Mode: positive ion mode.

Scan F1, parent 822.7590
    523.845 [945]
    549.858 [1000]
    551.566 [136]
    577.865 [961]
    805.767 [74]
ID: Tentative composition C51H100NO6+. Much of the strong signal is not assigned to this ion. Eluted at 27.8 min.

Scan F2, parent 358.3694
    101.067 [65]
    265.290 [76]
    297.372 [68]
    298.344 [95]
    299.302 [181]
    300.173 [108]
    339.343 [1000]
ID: Tentative composition C22H48NO2+. Eluted at 27.8 min.

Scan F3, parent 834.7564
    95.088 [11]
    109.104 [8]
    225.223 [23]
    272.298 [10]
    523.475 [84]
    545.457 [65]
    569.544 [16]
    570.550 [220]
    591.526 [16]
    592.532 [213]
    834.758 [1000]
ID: Tentative composition C52H100NO6+. This scan alone may not settle the call. (p = 0.66). Eluted at 27.9 min.

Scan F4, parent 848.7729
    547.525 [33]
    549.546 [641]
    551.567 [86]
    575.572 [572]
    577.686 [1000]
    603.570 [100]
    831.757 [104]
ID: Tentative composition C53H102NO6+. Eluted at 27.9 min.

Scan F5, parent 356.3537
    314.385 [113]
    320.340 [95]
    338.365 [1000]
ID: Ion formula C22H46NO2+; adduct and structure open. Much of the strong signal is not assigned to this ion. Eluted at 27.9 min.

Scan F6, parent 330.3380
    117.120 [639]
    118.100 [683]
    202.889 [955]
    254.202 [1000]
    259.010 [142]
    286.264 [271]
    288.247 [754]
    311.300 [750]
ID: Tentative composition C20H44NO2+. Much of the strong signal is not assigned to this ion. Eluted at 27.9 min.

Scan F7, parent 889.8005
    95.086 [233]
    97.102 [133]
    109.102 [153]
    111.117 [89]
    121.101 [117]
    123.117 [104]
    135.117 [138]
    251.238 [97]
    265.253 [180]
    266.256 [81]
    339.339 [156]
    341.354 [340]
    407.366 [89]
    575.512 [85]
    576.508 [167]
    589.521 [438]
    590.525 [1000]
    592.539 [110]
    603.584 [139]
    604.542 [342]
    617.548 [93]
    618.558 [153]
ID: Tentative composition C55H105N2O6+. Another ion of the same compound would help confirm this. (p = 0.79). Eluted at 27.9 min.

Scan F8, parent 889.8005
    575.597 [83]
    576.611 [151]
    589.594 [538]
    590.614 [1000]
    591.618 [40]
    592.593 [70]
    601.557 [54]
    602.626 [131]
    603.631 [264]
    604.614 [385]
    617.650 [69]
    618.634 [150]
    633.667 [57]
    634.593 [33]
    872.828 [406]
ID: Tentative composition C55H105N2O6+. Another ion of the same compound would help confirm this. (p = 0.70). Eluted at 27.9 min.

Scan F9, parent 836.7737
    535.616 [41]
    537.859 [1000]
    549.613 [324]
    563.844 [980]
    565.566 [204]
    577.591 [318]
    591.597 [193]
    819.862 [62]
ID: Tentative composition C52H102NO6+. This scan alone may not settle the call. Much of the strong signal is not assigned to this ion. Eluted at 28.0 min.

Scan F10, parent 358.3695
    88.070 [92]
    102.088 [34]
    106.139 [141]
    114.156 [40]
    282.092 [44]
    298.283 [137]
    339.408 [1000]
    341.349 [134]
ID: Tentative composition C22H48NO2+. Much of the strong signal is not assigned to this ion. Eluted at 28.0 min.

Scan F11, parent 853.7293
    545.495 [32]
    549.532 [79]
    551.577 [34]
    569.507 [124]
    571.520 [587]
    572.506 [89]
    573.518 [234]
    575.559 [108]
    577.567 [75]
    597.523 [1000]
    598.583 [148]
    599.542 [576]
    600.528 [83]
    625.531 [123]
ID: Ion C53H98NaO6+, likely [M+Na]+ of C53H98O6; structure open. This scan alone may not settle the call. (p = 0.89). Eluted at 28.0 min.

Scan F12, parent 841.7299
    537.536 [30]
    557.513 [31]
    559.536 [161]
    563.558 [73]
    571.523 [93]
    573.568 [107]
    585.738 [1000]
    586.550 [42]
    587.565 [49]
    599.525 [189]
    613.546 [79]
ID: Ion formula C52H98NaO6+; adduct and structure open. This scan alone may not settle the call. Much of the strong signal is not assigned to this ion. Eluted at 28.0 min.

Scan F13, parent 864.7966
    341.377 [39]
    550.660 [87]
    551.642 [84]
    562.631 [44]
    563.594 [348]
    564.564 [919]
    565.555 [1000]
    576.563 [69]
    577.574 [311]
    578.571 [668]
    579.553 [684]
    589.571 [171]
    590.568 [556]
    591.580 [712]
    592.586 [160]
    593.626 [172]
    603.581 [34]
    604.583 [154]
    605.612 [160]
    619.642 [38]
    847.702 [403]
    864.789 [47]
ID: Tentative composition C54H104NO6+. The selected precursor is its M+2 isotope peak. Eluted at 28.0 min.

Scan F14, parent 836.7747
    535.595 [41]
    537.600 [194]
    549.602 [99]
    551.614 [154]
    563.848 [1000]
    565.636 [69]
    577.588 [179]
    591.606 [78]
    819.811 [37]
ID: Tentative composition C52H102NO6+. This scan alone may not settle the call. Much of the strong signal is not assigned to this ion. Eluted at 28.1 min.

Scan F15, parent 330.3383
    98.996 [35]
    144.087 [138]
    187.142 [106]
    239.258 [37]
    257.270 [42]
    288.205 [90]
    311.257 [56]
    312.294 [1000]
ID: Tentative composition C20H44NO2+. Much of the strong signal is not assigned to this ion. Eluted at 28.1 min.

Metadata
Source: Homo sapiens
Instrument: LTQ Orbitrap Velos
Treatment: viral protein ORF3a plasmid
Strain: HEK293T
Time: 48 h
Material: cells
Dataset: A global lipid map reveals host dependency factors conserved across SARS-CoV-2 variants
